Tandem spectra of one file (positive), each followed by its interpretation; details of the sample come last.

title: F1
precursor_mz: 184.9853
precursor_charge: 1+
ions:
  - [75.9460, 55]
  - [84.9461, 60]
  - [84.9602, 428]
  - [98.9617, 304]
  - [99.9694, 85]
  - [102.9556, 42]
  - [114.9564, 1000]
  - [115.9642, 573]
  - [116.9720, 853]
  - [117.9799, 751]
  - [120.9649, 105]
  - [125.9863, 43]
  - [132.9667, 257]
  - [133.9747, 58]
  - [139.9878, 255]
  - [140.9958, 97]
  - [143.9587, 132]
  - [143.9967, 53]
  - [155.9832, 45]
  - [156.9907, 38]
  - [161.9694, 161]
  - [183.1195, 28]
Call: Likely inorganic or metal-containing ion. Confidence 0.80. It comes off at 8.1 min.

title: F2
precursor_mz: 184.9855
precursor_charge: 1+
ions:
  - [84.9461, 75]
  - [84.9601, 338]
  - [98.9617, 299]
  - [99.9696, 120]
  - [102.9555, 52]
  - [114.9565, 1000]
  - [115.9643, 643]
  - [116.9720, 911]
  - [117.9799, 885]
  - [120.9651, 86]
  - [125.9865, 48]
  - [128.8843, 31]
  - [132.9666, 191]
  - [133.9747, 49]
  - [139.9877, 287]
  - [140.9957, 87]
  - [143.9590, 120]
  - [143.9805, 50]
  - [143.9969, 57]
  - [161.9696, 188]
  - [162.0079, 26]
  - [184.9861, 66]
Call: Likely inorganic or metal-containing ion. Confidence 0.80. It comes off at 8.2 min.

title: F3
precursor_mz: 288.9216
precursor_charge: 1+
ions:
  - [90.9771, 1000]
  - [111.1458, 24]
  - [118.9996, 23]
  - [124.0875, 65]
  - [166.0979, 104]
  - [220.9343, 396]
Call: Likely inorganic or metal-containing ion. Confidence 0.80. It comes off at 8.2 min.

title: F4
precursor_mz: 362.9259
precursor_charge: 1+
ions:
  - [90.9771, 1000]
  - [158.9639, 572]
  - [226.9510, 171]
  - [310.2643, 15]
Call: Reads as salt cluster ion (C5H5O10Na6+). Confidence 0.94. It comes off at 8.2 min.

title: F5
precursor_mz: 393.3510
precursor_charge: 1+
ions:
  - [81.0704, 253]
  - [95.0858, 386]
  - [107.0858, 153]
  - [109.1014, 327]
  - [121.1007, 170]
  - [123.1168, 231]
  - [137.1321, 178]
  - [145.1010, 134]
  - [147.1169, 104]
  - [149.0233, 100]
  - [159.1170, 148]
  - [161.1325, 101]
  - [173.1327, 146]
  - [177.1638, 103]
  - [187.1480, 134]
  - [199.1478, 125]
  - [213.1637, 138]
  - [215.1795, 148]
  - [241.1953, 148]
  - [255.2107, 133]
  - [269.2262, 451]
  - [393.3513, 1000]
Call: Tentative composition C29H45+. Confidence 0.87. It comes off at 8.2 min.
Annotated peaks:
- 393.3513: precursor
- 269.2262: C20H29+
- 255.2107: C19H27+
- 241.1953: C18H25+
- 215.1795: C16H23+
- 213.1637: C16H21+
- 199.1478: C15H19+
- 187.1480: C14H19+
- 177.1638: C13H21+
- 173.1327: C13H17+
- 161.1325: C12H17+
- 159.1170: C12H15+
- 147.1169: C11H15+
- 145.1010: C11H13+
- 137.1321: C10H17+
- 123.1168: C9H15+
- 121.1007: C9H13+
- 109.1014: C8H13+
- 107.0858: C8H11+
- 95.0858: C7H11+
- 81.0704: C6H9+

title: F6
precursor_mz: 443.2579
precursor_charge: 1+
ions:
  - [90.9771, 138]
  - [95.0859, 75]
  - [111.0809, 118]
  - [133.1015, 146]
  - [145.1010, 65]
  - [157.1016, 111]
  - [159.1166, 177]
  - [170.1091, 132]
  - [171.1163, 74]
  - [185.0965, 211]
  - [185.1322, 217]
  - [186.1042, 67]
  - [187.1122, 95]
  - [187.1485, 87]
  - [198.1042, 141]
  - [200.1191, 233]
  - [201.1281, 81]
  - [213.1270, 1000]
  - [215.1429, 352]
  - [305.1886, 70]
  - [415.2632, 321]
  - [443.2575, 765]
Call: Tentative composition C30H35O3+. This scan alone may not settle the call. Confidence 0.83. It comes off at 8.3 min.
Annotated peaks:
- 443.2575: precursor
- 415.2632: C29H35O2+ (loss of CO)
- 215.1429: C15H19O+
- 213.1270: C15H17O+
- 201.1281: C14H17O+
- 200.1191: C14H16O+•
- 198.1042: C14H14O+•
- 187.1485: C14H19+
- 187.1122: C13H15O+
- 185.1322: C14H17+
- 185.0965: C13H13O+
- 171.1163: C13H15+
- 170.1091: C13H14+•
- 159.1166: C12H15+
- 157.1016: C12H13+
- 145.1010: C11H13+
- 133.1015: C10H13+
- 111.0809: C7H11O+
- 95.0859: C7H11+

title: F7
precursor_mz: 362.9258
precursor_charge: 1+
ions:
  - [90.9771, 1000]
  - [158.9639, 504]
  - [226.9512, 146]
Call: Reads as salt cluster ion (C5H5O10Na6+). Confidence 0.94. It comes off at 8.3 min.

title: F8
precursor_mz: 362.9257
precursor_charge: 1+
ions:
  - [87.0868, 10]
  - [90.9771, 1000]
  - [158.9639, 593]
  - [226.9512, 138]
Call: Reads as salt cluster ion (C5H5O10Na6+). Confidence 0.94. It comes off at 8.4 min.

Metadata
Source: Stachytarpheta cayennensis
Mass spectrometer: Q Exactive
Run details: material: plant; method: C18 reverse phase, positive mode, Q Exactive; latitude and longitude as deposited: 21.62 N, 158.01 W; extract: methanol-water (4:1)
Data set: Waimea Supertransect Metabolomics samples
